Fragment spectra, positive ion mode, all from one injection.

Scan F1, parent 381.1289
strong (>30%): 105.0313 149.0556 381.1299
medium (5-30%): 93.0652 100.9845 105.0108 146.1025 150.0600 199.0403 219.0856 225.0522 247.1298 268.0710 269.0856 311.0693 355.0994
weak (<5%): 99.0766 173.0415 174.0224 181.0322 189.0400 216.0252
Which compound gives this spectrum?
Ion formula probably C20H22NaO6+. Eluted at 378 s.

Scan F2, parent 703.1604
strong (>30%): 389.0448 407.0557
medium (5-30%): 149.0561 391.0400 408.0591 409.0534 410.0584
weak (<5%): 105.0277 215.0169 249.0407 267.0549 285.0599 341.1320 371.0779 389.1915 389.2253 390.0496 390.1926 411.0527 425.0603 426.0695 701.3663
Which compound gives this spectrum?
Tentative formulas, best first: C34H32NaO15+ 0.31. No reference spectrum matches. Eluted at 382 s.

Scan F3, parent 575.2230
strong (>30%): 261.1068 337.1021 [C18H18NaO5+]
medium (5-30%): 313.2755 338.1052
weak (<5%): 125.0931 131.0799 133.0838 149.0575 [C7H10NaO2+] 177.1082 178.1125 182.9503 241.1403 262.0841 262.1148 263.1097 299.2599 309.1973 326.1001 334.0922 365.1337 389.0889 400.2353
Best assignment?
Ion formula probably C31H36NaO9+. Eluted at 384 s.

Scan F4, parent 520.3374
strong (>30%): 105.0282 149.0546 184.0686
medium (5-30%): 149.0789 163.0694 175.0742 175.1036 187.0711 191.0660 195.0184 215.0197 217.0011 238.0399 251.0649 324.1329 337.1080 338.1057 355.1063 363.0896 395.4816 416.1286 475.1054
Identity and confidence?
Ion formula C26H51NO7P+; adduct and structure open. A better scan would help confirm this. Much of the strong signal is not assigned to this ion. Eluted at 385 s.

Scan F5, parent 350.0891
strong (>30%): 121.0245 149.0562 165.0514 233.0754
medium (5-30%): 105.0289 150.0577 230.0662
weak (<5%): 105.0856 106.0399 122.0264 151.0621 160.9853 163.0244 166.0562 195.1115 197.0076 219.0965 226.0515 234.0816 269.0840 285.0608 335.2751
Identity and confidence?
No formula scored well. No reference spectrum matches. Eluted at 392 s.

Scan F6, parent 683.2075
strong (>30%): 233.0748 353.0971 [C18H18NaO6+] 365.1343 [C20H22NaO5+] 366.1375
medium (5-30%): 234.0796 337.1038 [C18H18NaO5+] 338.1057 354.0988 367.1371 387.0715 [C19H15O9+] 405.0845
weak (<5%): 227.1205 235.0771 293.1385 335.0358 337.1573 339.1154 355.1042 367.1988 369.1814 369.2245 371.2099
Which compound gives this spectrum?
Ion formula probably C36H36NaO12+. This ion alone may not settle the call. Eluted at 392 s.

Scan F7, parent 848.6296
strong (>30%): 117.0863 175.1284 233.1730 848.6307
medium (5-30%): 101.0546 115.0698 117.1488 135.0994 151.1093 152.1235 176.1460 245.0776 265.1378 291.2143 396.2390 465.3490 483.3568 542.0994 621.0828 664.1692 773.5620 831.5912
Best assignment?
Ion formula probably C42H90NO15+. A better scan would help confirm this. Much of the strong signal is not assigned to this ion. Eluted at 396 s.

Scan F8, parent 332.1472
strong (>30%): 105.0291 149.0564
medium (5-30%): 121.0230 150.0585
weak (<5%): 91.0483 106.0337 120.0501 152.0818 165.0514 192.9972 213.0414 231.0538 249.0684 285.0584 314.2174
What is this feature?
Ion formula probably C18H22NO5+. A better scan would help confirm this. Much of the strong signal is not assigned to this ion. Eluted at 397 s.

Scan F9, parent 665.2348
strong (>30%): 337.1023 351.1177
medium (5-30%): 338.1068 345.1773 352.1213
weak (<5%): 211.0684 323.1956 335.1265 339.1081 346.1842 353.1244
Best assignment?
Tentative formulas, best first: C25H42N2NaO17+ 0.12. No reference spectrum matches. Eluted at 400 s.

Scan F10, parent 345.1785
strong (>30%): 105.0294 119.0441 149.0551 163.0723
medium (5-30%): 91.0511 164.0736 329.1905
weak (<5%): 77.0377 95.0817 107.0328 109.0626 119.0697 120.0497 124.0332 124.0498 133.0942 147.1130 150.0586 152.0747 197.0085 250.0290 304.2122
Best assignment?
Ion formula probably C15H31NaO5P+. This ion alone may not settle the call. Much of the strong signal is not assigned to this ion. Eluted at 402 s.

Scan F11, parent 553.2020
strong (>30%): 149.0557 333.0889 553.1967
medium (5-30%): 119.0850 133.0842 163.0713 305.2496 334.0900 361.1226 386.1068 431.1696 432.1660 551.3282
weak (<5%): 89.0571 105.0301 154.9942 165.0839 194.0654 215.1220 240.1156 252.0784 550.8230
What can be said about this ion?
By mass alone: 119.0850 C9H11+. No formula scored well. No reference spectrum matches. Eluted at 425 s.

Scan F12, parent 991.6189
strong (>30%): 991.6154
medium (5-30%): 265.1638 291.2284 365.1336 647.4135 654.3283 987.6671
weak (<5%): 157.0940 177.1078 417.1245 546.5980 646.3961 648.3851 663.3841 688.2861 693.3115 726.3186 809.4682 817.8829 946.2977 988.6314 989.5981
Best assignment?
Ion formula probably C49H92NaO18+. This ion alone may not settle the call. Eluted at 427 s.

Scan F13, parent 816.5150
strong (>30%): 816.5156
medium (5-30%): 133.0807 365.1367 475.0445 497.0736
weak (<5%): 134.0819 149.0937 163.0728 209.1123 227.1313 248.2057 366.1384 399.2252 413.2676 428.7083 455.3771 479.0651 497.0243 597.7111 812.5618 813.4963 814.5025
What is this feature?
Ion formula probably C46H75NO9P+. A better scan would help confirm this. Eluted at 428 s.

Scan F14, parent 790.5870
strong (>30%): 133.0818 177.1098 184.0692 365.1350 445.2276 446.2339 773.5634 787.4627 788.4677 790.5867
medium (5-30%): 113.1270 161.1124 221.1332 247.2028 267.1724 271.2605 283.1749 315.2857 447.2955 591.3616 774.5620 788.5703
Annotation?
Ion formula probably C39H84NO14+. A better scan would help confirm this. Much of the strong signal is not assigned to this ion. Eluted at 429 s.

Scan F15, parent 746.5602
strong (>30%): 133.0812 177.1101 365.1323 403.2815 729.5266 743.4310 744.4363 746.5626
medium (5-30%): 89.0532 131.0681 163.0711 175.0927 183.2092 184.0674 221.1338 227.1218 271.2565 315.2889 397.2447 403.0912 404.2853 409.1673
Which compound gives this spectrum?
Ion formula probably C37H80NO13+. A better scan would help confirm this. Much of the strong signal is not assigned to this ion. Eluted at 430 s.

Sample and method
MS platform: maXis
Study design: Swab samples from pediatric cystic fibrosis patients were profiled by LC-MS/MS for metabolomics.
Sample metadata: run type: blank; method: maXis LC-MS/MS
Title: Pediatric CF samples
MassIVE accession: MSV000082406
